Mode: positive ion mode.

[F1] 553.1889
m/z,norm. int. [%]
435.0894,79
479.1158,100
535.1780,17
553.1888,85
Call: Losses from the precursor: H2O to 535.1780. Tentative formulas, best first: C24H34NaO13+ (score 0.62, explains 100%); C30H33O8S+ (score 0.14, explains 96%); C21H33N2O15+ (score 0.14, explains 96%). The first would be C24H34O13 as [M+Na]+. If C24H34NaO13+: assigned ions: 535.1780 C24H32NaO12+, 479.1158 C20H24NaO12+, 435.0894 C18H20NaO11+. RT 304 s.

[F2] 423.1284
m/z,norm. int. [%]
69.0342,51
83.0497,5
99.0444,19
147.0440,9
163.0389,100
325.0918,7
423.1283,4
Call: [M+H-H2O]+ of C20H24O11; a weak lead is C=C(CCO)C(=O)OCC1OC(OC(=O)C=Cc2ccc(O)c(O)c2)C(O)C(O)C1O or something close to it. (p = 0.51). RT 305 s.
Assigned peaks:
69.0342 C4H5O+
83.0497 C5H7O+
99.0444 C5H7O2+
147.0440 C9H7O2+
325.0918 C15H17O8+
423.1283 C20H23O10+ precursor
Ranked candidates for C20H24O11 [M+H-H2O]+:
C=C(CCO)C(=O)OCC1OC(OC(=O)C=Cc2ccc(O)c(O)c2)C(O)C(O)C1O (0.41)
not listed (0.59)

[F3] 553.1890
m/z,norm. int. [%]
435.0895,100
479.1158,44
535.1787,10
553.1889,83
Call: Tentative formulas, best first: C19H38O16P+ (score 0.32, explains 100%); C24H34NaO13+ (score 0.31, explains 100%); C21H33N2O15+ (score 0.20, explains 100%). RT 306 s.

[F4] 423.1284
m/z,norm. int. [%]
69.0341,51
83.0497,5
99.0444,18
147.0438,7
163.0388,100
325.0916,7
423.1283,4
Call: [M+H-H2O]+ of C20H24O11; a weak lead is C=C(CCO)C(=O)OCC1OC(OC(=O)C=Cc2ccc(O)c(O)c2)C(O)C(O)C1O or something close to it. (p = 0.51). RT 306 s.
Assigned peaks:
69.0341 C4H5O+
83.0497 C5H7O+
99.0444 C5H7O2+
147.0438 C9H7O2+
325.0916 C15H17O8+
423.1283 C20H23O10+ precursor
Ranked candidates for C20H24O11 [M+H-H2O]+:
C=C(CCO)C(=O)OCC1OC(OC(=O)C=Cc2ccc(O)c(O)c2)C(O)C(O)C1O (0.41)
not listed (0.59)

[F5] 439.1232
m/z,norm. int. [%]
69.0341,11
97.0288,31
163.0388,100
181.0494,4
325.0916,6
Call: C20H23O11+; most likely C20H22O11 as [M+H]+. No structure assigned. (p = 0.82). RT 306 s.
Assigned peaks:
69.0341 C4H5O+
97.0288 C5H5O2+
181.0494 C9H9O4+
325.0916 C15H17O8+
Ranked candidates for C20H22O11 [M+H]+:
O=C(C=Cc1ccc(O)c(O)c1)OCC1OC(OCC2=CCOC2=O)C(O)C(O)C1O (in silico) (0.14)
not listed (0.86)

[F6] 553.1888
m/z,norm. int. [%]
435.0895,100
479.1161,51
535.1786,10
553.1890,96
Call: Losses from the precursor: H2O to 535.1786. Tentative formulas, best first: C30H33O8S+ (score 0.45, explains 86%). RT 307 s.

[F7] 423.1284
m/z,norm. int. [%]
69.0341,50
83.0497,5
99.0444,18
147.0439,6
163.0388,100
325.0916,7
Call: [M+H-H2O]+ of C20H24O11; a weak lead is C=C(CCO)C(=O)OCC1OC(OC(=O)C=Cc2ccc(O)c(O)c2)C(O)C(O)C1O or something close to it. (p = 0.51). RT 307 s.
Assigned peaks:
69.0341 C4H5O+
83.0497 C5H7O+
99.0444 C5H7O2+
147.0439 C9H7O2+
325.0916 C15H17O8+
Ranked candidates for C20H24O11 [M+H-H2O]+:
C=C(CCO)C(=O)OCC1OC(OC(=O)C=Cc2ccc(O)c(O)c2)C(O)C(O)C1O (0.41)
not listed (0.59)

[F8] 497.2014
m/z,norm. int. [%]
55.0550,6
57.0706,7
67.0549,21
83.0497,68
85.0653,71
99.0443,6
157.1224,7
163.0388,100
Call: Best ion formula, uncertain: C24H33O11+. (p = 0.56). RT 307 s.
Assigned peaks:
55.0550 C4H7+
57.0706 C4H9+
67.0549 C5H7+
83.0497 C5H7O+
85.0653 C5H9O+
99.0443 C5H7O2+
157.1224 C9H17O2+

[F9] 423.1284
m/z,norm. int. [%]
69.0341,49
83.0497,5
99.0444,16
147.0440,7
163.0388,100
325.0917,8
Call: [M+H-H2O]+ of C20H24O11; a weak lead is C=C(CCO)C(=O)OCC1OC(OC(=O)C=Cc2ccc(O)c(O)c2)C(O)C(O)C1O or something close to it. (p = 0.51). RT 308 s.
Assigned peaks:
69.0341 C4H5O+
83.0497 C5H7O+
99.0444 C5H7O2+
147.0440 C9H7O2+
325.0917 C15H17O8+
Ranked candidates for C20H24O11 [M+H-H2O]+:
C=C(CCO)C(=O)OCC1OC(OC(=O)C=Cc2ccc(O)c(O)c2)C(O)C(O)C1O (0.41)
not listed (0.59)

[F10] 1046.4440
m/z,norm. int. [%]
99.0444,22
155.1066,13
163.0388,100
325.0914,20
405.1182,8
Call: C48H72NO24+; most likely C24H34O12 as [2M+NH4]+. No structure assigned. This ion alone may not settle the call. (p = 0.75). RT 309 s.
Assigned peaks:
99.0444 C5H7O2+
155.1066 C9H15O2+
325.0914 C15H17O8+
405.1182 C20H21O9+

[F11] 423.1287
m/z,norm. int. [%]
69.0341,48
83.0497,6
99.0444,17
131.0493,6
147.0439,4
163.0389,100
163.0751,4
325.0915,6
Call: [M+H-H2O]+ of C20H24O11; a weak lead is C=C(CCO)C(=O)OCC1OC(OC(=O)C=Cc2ccc(O)c(O)c2)C(O)C(O)C1O or something close to it. (p = 0.51). RT 309 s.
Assigned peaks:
69.0341 C4H5O+
83.0497 C5H7O+
99.0444 C5H7O2+
131.0493 C9H7O+
147.0439 C9H7O2+
163.0751 C10H11O2+
325.0915 C15H17O8+
Ranked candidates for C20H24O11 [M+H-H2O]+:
C=C(CCO)C(=O)OCC1OC(OC(=O)C=Cc2ccc(O)c(O)c2)C(O)C(O)C1O (0.41)
not listed (0.59)

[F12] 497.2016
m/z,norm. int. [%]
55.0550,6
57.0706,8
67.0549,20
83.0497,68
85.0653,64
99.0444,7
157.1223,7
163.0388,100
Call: Best ion formula, uncertain: C24H33O11+. (p = 0.56). RT 311 s.
Assigned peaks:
55.0550 C4H7+
57.0706 C4H9+
67.0549 C5H7+
83.0497 C5H7O+
85.0653 C5H9O+
99.0444 C5H7O2+
157.1223 C9H17O2+

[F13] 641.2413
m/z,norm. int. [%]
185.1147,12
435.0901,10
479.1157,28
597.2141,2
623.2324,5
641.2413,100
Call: Best ion formula, uncertain: C28H42NaO15+. This ion alone may not settle the call. (p = 0.50). RT 311 s.
Assigned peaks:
185.1147 C8H18NaO3+
435.0901 C18H20NaO11+
479.1157 C20H24NaO12+
597.2141 C26H38NaO14+
623.2324 C28H40NaO14+
641.2413 C28H42NaO15+ precursor

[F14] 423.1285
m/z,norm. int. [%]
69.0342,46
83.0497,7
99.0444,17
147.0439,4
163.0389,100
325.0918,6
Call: [M+H-H2O]+ of C20H24O11; a weak lead is C=C(CCO)C(=O)OCC1OC(OC(=O)C=Cc2ccc(O)c(O)c2)C(O)C(O)C1O or something close to it. (p = 0.51). RT 312 s.
Assigned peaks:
69.0342 C4H5O+
83.0497 C5H7O+
99.0444 C5H7O2+
147.0439 C9H7O2+
325.0918 C15H17O8+
Ranked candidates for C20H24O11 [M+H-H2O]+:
C=C(CCO)C(=O)OCC1OC(OC(=O)C=Cc2ccc(O)c(O)c2)C(O)C(O)C1O (0.41)
not listed (0.59)

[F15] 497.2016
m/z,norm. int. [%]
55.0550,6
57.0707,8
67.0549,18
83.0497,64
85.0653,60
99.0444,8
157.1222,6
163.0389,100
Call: Best ion formula, uncertain: C24H33O11+. (p = 0.56). RT 312 s.
Assigned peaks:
55.0550 C4H7+
57.0707 C4H9+
67.0549 C5H7+
83.0497 C5H7O+
85.0653 C5H9O+
99.0444 C5H7O2+
157.1222 C9H17O2+

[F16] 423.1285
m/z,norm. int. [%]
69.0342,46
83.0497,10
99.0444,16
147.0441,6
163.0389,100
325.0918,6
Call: [M+H-H2O]+ of C20H24O11; a weak lead is C=C(CCO)C(=O)OCC1OC(OC(=O)C=Cc2ccc(O)c(O)c2)C(O)C(O)C1O or something close to it. (p = 0.51). RT 313 s.
Assigned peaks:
69.0342 C4H5O+
83.0497 C5H7O+
99.0444 C5H7O2+
147.0441 C9H7O2+
325.0918 C15H17O8+
Ranked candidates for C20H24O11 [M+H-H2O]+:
C=C(CCO)C(=O)OCC1OC(OC(=O)C=Cc2ccc(O)c(O)c2)C(O)C(O)C1O (0.41)
not listed (0.59)

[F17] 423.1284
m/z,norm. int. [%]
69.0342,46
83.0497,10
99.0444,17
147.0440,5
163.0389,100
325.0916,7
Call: [M+H-H2O]+ of C20H24O11; a weak lead is C=C(CCO)C(=O)OCC1OC(OC(=O)C=Cc2ccc(O)c(O)c2)C(O)C(O)C1O or something close to it. (p = 0.51). RT 314 s.
Assigned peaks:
69.0342 C4H5O+
83.0497 C5H7O+
99.0444 C5H7O2+
147.0440 C9H7O2+
325.0916 C15H17O8+
Ranked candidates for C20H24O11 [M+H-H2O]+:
C=C(CCO)C(=O)OCC1OC(OC(=O)C=Cc2ccc(O)c(O)c2)C(O)C(O)C1O (0.41)
not listed (0.59)

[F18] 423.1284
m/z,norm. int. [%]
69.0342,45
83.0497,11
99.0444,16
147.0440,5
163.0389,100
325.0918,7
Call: [M+H-H2O]+ of C20H24O11; a weak lead is C=C(CCO)C(=O)OCC1OC(OC(=O)C=Cc2ccc(O)c(O)c2)C(O)C(O)C1O or something close to it. (p = 0.51). RT 315 s.
Assigned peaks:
69.0342 C4H5O+
83.0497 C5H7O+
99.0444 C5H7O2+
147.0440 C9H7O2+
325.0918 C15H17O8+
Ranked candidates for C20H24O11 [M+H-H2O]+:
C=C(CCO)C(=O)OCC1OC(OC(=O)C=Cc2ccc(O)c(O)c2)C(O)C(O)C1O (0.41)
not listed (0.59)

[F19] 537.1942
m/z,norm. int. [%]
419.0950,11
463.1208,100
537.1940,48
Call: Best ion formula, uncertain: C24H34NaO12+. This ion alone may not settle the call. (p = 0.70). RT 317 s.
Assigned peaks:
419.0950 C18H20NaO10+
463.1208 C20H24NaO11+
537.1940 C24H34NaO12+ precursor

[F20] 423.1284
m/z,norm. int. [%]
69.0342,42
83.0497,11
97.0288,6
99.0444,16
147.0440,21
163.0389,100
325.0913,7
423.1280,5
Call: [M+H-H2O]+ of C20H24O11; a weak lead is C=C(CCO)C(=O)OCC1OC(OC(=O)C=Cc2ccc(O)c(O)c2)C(O)C(O)C1O or something close to it. (p = 0.51). RT 317 s.
Assigned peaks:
69.0342 C4H5O+
83.0497 C5H7O+
97.0288 C5H5O2+
99.0444 C5H7O2+
147.0440 C9H7O2+
325.0913 C15H17O8+
423.1280 C20H23O10+ precursor
Ranked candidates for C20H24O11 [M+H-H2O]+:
C=C(CCO)C(=O)OCC1OC(OC(=O)C=Cc2ccc(O)c(O)c2)C(O)C(O)C1O (0.41)
not listed (0.59)

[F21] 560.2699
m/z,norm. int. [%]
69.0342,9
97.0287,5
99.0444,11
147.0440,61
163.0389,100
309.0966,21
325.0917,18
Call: C26H42NO12+; most likely C26H38O12 as [M+NH4]+. No structure assigned. (p = 0.77). RT 317 s.
Assigned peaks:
69.0342 C4H5O+
97.0287 C5H5O2+
99.0444 C5H7O2+
147.0440 C9H7O2+
309.0966 C15H17O7+
325.0917 C15H17O8+

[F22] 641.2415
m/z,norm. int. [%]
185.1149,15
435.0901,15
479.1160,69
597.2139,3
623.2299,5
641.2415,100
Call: Best ion formula, uncertain: C28H42NaO15+. This ion alone may not settle the call. (p = 0.84). RT 318 s.
Assigned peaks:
185.1149 C8H18NaO3+
435.0901 C18H20NaO11+
479.1160 C20H24NaO12+
597.2139 C26H38NaO14+
623.2299 C28H40NaO14+
641.2415 C28H42NaO15+ precursor

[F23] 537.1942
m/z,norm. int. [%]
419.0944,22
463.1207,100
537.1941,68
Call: Best ion formula, uncertain: C24H34NaO12+. This scan alone may not settle the call. (p = 0.78). RT 318 s.
Assigned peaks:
419.0944 C18H20NaO10+
463.1207 C20H24NaO11+
537.1941 C24H34NaO12+ precursor

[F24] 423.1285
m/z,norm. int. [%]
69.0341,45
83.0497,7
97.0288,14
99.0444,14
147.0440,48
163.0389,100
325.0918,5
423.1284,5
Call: [M+H-H2O]+ of C20H24O11; a weak lead is C=C(CCO)C(=O)OCC1OC(OC(=O)C=Cc2ccc(O)c(O)c2)C(O)C(O)C1O or something close to it. (p = 0.51). RT 318 s.
Assigned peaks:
69.0341 C4H5O+
83.0497 C5H7O+
97.0288 C5H5O2+
99.0444 C5H7O2+
147.0440 C9H7O2+
325.0918 C15H17O8+
423.1284 C20H23O10+ precursor
Ranked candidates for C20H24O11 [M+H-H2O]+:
C=C(CCO)C(=O)OCC1OC(OC(=O)C=Cc2ccc(O)c(O)c2)C(O)C(O)C1O (0.41)
not listed (0.59)

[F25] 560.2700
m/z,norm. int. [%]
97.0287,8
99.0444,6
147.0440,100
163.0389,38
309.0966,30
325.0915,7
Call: C26H42NO12+; most likely C26H38O12 as [M+NH4]+. No structure assigned. (p = 0.78). RT 318 s.
Assigned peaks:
97.0287 C5H5O2+
99.0444 C5H7O2+
147.0440 C9H7O2+
309.0966 C15H17O7+
325.0915 C15H17O8+

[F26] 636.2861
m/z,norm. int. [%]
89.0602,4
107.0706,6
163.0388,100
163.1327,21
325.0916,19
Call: Tentative formulas, best first: C28H46NO15+ (score 0.86, explains 96%). The first would be C28H42O15 as [M+NH4]+. If C28H46NO15+: fragment formulas: 325.0916 C15H17O8+, 163.1327 C8H19O3+, 107.0706 C4H11O3+, 89.0602 C4H9O2+. RT 319 s.

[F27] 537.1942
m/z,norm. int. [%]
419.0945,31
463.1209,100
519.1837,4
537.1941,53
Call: Best ion formula, uncertain: C24H34NaO12+. This scan alone may not settle the call. (p = 0.78). RT 319 s.
Assigned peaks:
419.0945 C18H20NaO10+
463.1209 C20H24NaO11+
519.1837 C24H32NaO11+
537.1941 C24H34NaO12+ precursor

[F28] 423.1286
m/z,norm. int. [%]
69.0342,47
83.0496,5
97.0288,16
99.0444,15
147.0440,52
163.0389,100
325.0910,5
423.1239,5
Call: [M+H-H2O]+ of C20H24O11; a weak lead is C=C(CCO)C(=O)OCC1OC(OC(=O)C=Cc2ccc(O)c(O)c2)C(O)C(O)C1O or something close to it. (p = 0.51). RT 319 s.
Assigned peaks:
69.0342 C4H5O+
83.0496 C5H7O+
97.0288 C5H5O2+
99.0444 C5H7O2+
147.0440 C9H7O2+
325.0910 C15H17O8+
Ranked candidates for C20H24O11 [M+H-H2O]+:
C=C(CCO)C(=O)OCC1OC(OC(=O)C=Cc2ccc(O)c(O)c2)C(O)C(O)C1O (0.41)
not listed (0.59)

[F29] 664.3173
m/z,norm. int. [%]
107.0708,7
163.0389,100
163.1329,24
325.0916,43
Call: By mass alone: 163.1329 C8H19O3+, 107.0708 C4H11O3+. RT 319 s.

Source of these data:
Species: Dicksonia antarctica
Mass spectrometer: Orbitrap Fusion
Study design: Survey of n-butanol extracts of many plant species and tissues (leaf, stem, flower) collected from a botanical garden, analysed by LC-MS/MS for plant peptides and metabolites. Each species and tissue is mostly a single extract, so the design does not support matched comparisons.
Setting: botanical garden, adult live plants
Material: leaf
Project: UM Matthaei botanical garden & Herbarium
